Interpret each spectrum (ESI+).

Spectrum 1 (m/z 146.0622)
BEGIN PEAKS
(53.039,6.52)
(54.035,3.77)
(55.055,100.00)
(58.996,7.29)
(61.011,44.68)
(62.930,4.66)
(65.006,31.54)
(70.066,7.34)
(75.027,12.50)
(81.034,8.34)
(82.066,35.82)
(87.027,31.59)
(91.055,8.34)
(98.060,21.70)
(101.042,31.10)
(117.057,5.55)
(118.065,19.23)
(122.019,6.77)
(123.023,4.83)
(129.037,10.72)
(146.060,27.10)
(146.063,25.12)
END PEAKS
C6H12NOS+; most likely C6H11NOS as [M+H]+. No structure assigned. RT 8.3 min.
Peak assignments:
146.063 = C6H12NOS+ (precursor)
129.037 = C6H9OS+ (NH3 lost)
101.042 = C5H9S+ (CH3NO lost)
98.060 = C5H8NO+ (CH4S lost)
87.027 = C4H7S+ (C2H5NO lost)
82.066 = C5H8N+ (CH4OS lost)
81.034 = C5H5O+ (CH7NS lost)
75.027 = C3H7S+ (C3H5NO lost)
70.066 = C4H8N+ (C2H4OS lost)
65.006 = CH5OS+ (C5H7N lost)
61.011 = C2H5S+ (C4H7NO lost)
58.996 = C2H3S+ (C4H9NO lost)
55.055 = C4H7+ (C2H5NOS lost)
53.039 = C4H5+ (C2H7NOS lost)

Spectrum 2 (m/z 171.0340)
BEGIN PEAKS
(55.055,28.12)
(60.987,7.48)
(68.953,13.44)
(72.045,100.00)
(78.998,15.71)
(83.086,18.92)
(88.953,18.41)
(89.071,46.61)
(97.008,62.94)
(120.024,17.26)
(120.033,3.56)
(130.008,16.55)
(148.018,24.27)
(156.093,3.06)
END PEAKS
Small ions: 55.055 C4H7+. Formula: undetermined. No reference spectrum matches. RT 8.2 min.

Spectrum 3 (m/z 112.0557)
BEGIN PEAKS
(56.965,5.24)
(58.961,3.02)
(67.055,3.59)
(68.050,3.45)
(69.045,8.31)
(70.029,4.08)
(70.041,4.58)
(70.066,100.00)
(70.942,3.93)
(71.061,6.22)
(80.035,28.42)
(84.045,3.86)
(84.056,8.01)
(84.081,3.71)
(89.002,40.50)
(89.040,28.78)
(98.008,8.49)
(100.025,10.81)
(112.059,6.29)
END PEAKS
Formula: undetermined. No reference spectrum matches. RT 8.0 min.

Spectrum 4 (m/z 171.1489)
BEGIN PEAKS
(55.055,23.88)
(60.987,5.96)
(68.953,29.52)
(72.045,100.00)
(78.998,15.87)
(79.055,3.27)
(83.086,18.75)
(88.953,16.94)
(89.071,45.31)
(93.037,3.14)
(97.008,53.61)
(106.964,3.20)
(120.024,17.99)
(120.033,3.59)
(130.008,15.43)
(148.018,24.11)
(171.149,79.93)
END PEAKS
Tentatively 3-Cyclohexyl-1,1-dimethylurea, CN(C)C(=O)NC1CCCCC1 (C9H18N2O, [M+H]+). RT 8.0 min.
Candidates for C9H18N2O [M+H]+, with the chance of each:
3-Cyclohexyl-1,1-dimethylurea, CN(C)C(=O)NC1CCCCC1 (51%)
other (49%)
Peak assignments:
171.149 = C9H19N2O+ (precursor)
89.071 = C3H9N2O+ (C6H10 lost)
83.086 = C6H11+ (C3H8N2O lost)
72.045 = C3H6NO+ (C6H13N lost)
55.055 = C4H7+

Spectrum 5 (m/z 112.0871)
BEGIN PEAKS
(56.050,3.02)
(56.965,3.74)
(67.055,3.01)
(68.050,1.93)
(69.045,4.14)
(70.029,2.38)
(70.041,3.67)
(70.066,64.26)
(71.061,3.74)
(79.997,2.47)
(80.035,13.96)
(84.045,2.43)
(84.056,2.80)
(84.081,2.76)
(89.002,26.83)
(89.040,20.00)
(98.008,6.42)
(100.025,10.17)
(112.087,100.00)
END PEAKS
Ion formula probably C5H10N3+. The call may need more than this one scan. RT 8.0 min.

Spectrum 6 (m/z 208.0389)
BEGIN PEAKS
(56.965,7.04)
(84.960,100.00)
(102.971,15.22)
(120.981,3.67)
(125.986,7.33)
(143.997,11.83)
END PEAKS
Reads as inorganic or metal-containing ion. RT 8.2 min.

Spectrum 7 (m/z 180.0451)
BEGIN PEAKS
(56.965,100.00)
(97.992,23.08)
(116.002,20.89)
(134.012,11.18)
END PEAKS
Reads as calcium adduct ion (CaC6H10N3O+). RT 8.0 min.

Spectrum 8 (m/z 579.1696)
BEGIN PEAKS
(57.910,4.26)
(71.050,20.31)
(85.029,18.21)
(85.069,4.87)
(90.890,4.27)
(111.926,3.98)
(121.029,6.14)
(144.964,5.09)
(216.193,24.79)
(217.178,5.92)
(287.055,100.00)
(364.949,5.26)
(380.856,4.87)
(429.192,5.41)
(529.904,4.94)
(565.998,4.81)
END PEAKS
Composition C27H31O14+; not identified further. This scan alone may not settle the call. RT 8.2 min.

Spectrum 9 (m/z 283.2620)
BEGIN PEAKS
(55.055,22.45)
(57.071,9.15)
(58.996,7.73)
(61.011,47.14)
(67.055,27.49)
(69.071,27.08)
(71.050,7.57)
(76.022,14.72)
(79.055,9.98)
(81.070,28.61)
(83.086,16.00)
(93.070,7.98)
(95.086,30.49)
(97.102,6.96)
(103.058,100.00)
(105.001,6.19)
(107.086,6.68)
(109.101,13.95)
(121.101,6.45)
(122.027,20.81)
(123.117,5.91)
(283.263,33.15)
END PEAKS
Composition C18H35O2+; not identified further. RT 8.3 min.

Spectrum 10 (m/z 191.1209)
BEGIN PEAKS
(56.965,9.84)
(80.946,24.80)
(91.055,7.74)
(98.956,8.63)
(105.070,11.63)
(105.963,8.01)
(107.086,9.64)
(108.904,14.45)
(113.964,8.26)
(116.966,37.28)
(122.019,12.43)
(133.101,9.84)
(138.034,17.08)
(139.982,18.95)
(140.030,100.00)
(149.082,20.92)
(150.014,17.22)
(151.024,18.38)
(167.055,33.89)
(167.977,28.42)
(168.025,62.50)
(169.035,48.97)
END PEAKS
Formula: undetermined. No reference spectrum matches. RT 8.2 min.

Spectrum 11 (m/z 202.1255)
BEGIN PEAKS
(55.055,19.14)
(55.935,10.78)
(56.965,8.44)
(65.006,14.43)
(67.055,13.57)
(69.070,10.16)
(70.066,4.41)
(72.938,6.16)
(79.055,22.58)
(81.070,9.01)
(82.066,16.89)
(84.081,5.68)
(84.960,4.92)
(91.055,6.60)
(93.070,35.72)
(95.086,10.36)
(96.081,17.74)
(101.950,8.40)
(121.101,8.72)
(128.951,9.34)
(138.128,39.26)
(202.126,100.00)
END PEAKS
Tentatively 9-methanesulfinylnonanenitrile, C[S+]([O-])CCCCCCCCC#N (C10H19NOS, [M+H]+). Class: Sulfoxides. RT 8.2 min.
Candidates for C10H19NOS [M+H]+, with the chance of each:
9-methanesulfinylnonanenitrile, C[S+]([O-])CCCCCCCCC#N (66%)
other (34%)
Peak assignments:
202.126 = C10H20NOS+ (precursor)
138.128 = C9H16N+ (CH4OS lost)
121.101 = C9H13+ (CH7NOS lost)
96.081 = C6H10N+
95.086 = C7H11+
93.070 = C7H9+
91.055 = C7H7+
84.081 = C5H10N+
82.066 = C5H8N+
81.070 = C6H9+
79.055 = C6H7+
70.066 = C4H8N+
69.070 = C5H9+
67.055 = C5H7+
65.006 = CH5OS+
55.055 = C4H7+

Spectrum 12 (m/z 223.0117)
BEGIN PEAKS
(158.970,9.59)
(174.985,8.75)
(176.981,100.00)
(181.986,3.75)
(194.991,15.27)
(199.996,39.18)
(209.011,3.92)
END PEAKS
Reads as metal adduct ion. RT 8.3 min.

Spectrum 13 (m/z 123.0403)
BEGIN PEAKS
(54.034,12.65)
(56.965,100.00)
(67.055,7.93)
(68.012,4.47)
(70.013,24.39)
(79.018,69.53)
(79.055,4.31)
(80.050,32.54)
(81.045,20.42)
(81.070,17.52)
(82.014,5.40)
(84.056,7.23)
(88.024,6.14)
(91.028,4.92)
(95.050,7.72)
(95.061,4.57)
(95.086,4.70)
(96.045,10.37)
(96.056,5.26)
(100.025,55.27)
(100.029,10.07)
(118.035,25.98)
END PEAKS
Small ions: 84.056 C3H6N3+, 67.055 C5H7+, 54.034 C3H4N+. Formula: undetermined. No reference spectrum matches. RT 8.1 min.

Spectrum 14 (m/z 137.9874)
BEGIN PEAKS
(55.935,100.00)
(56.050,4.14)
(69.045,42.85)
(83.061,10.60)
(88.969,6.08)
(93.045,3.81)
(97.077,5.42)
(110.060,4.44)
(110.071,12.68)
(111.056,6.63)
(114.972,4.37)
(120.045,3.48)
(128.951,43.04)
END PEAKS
Reads as inorganic or metal-containing ion. RT 8.2 min.

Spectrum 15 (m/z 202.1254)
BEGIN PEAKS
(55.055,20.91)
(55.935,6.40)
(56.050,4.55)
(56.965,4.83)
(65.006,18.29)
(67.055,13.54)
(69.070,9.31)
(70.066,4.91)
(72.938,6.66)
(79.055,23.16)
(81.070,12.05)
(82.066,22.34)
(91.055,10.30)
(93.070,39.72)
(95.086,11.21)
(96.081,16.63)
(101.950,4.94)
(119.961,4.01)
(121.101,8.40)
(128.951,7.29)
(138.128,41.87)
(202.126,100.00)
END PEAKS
Tentatively 9-methanesulfinylnonanenitrile, C[S+]([O-])CCCCCCCCC#N (C10H19NOS, [M+H]+). Class: Sulfoxides. RT 8.0 min.
Candidates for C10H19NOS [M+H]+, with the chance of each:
9-methanesulfinylnonanenitrile, C[S+]([O-])CCCCCCCCC#N (66%)
other (34%)
Peak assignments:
202.126 = C10H20NOS+ (precursor)
138.128 = C9H16N+ (CH4OS lost)
121.101 = C9H13+ (CH7NOS lost)
96.081 = C6H10N+
95.086 = C7H11+
93.070 = C7H9+
91.055 = C7H7+
82.066 = C5H8N+
81.070 = C6H9+
79.055 = C6H7+
70.066 = C4H8N+
69.070 = C5H9+
67.055 = C5H7+
65.006 = CH5OS+
56.050 = C3H6N+
55.055 = C4H7+

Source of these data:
Organism: Arabidopsis thaliana
MS platform: Q Exactive
Extract: methanol-water (1:1)
Treatment: wounding
Method: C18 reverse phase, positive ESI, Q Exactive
Setting: ambient light
Time: 0 h after wounding
Genotype: wild type (Col)
Material: leaves
Study: Athaliana WT mutant 0-6h positive mode
Repository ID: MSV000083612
